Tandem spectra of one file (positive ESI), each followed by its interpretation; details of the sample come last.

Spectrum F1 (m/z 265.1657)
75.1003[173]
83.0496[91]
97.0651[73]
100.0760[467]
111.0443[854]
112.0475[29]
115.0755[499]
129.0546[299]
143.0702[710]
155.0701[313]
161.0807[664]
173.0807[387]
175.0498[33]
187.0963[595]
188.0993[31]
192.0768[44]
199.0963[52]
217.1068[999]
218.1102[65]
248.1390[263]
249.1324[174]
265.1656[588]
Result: Ion formula probably C13H21N4O2+. (p = 0.51). Retention 2.7 min.
Peak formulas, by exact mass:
  83.0496 C5H7O+ loss of C8H14N4O
  97.0651 C6H9O+ loss of C7H12N4O
  100.0760 C5H10NO+ loss of C8H11N3O
  111.0443 C6H7O2+ loss of C7H14N4
  115.0755 C6H11O2+ loss of C7H10N4
  192.0768 C9H10N3O2+ loss of C4H11N
  248.1390 C13H18N3O2+ loss of NH3
  265.1656 precursor

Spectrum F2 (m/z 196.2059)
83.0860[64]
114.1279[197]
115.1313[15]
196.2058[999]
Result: [M+H]+ of C13H25N, probably N,N-Dicyclohexylmethylamine, CN(C1CCCCC1)C1CCCCC1. Likely class: Organonitrogen compounds. (p = 0.88). Retention 2.7 min.
Possible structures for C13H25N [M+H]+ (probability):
  N,N-Dicyclohexylmethylamine, CN(C1CCCCC1)C1CCCCC1 88%
  N-hept-6-enylcyclohexanamine, C=CCCCCCNC1CCCCC1 5%
  other 7%
Peak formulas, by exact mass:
  83.0860 C6H11+ loss of C7H15N
  114.1279 C7H16N+ loss of C6H10
  196.2058 precursor

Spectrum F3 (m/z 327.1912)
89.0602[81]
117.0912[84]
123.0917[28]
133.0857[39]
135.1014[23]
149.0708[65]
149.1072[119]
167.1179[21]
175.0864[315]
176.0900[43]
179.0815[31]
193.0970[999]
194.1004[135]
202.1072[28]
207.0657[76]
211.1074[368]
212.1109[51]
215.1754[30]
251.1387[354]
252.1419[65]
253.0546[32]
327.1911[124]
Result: Ion formula probably C14H32O6P+. This spectrum alone may not be enough to confirm it. Retention 2.7 min.

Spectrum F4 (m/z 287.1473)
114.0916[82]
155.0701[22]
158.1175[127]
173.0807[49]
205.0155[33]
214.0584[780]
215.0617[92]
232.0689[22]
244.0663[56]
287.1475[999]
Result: Ion formula probably C13H20N4NaO2+. This ion alone may not settle the call. (p = 0.70). Retention 2.7 min.
Peak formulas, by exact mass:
  114.0916 C6H12NO+ loss of C7H8N3NaO
  158.1175 C8H16NO2+ loss of C5H4N3Na
  173.0807 C7H10N4Na+ loss of C6H10O2
  214.0584 C9H9N3NaO2+ loss of C4H11N
  287.1475 precursor

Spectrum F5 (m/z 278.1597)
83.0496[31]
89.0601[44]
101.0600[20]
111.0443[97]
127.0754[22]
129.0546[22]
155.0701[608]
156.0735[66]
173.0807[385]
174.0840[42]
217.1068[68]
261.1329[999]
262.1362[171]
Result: [M+NH4]+ of C12H20O6; best candidate, uncertain: 1,4,7,10-tetraoxacyclohexadecane-11,16-dione, O=C1CCCCC(=O)OCCOCCOCCO1. (p = 0.61). Retention 2.7 min.
Possible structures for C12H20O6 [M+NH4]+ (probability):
  1,4,7,10-tetraoxacyclohexadecane-11,16-dione, O=C1CCCCC(=O)OCCOCCOCCO1 61%
  other 39%
Peak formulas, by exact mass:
  89.0601 C4H9O2+ loss of C8H15NO4
  111.0443 C6H7O2+ loss of C6H17NO4
  173.0807 C8H13O4+ loss of C4H11NO2
  217.1068 C10H17O5+ loss of C2H7NO
  261.1329 C12H21O6+ loss of NH3

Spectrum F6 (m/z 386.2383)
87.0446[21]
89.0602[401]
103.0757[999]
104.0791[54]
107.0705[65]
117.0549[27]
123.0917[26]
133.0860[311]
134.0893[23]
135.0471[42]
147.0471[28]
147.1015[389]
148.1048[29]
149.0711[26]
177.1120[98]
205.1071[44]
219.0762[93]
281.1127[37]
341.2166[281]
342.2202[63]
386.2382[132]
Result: Likely formula C16H32O9 ([M+NH4]+, ion C16H36NO9+). Likely class: Carboxylic acids and derivatives. (p = 0.90). Retention 2.7 min.
Possible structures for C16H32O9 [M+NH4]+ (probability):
  COCCOCCOCCOCCOCCOCCOCCOC=O 49%
  COCCOCCOCCOCCOCCOCCOCCC(=O)O 17%
  other 34%
Peak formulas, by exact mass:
  89.0602 C4H9O2+
  103.0757 C5H11O2+
  107.0705 C4H11O3+
  133.0860 C6H13O3+
  147.1015 C7H15O3+
  177.1120 C8H17O4+
  205.1071 C9H17O5+ loss of C7H19NO4
  341.2166 C15H33O8+ loss of CH3NO
  386.2382 precursor

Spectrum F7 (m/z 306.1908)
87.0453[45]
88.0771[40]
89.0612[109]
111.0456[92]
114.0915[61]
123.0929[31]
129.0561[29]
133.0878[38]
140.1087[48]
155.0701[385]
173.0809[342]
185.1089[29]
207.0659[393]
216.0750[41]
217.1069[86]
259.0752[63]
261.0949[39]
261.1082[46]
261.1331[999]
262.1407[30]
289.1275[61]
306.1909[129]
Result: Precursor loses C2H7N to 261.1331. Small ions: 89.0612 C4H9O2+. Retention 2.7 min.

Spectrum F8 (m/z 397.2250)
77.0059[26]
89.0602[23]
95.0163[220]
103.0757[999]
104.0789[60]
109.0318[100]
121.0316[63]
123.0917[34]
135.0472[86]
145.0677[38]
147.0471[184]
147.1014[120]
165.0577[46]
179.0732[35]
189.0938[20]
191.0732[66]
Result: Candidate ion formulas, none certain: C18H37O7S+ 0.09. Retention 2.7 min.

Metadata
Organism: Homo sapiens
Instrument: Q Exactive
Study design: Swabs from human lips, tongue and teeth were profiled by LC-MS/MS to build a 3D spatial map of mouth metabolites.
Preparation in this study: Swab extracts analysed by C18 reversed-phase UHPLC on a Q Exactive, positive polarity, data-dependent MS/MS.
Material: mouth swab
Method: C18 RP-UHPLC, Q Exactive, positive mode
Study: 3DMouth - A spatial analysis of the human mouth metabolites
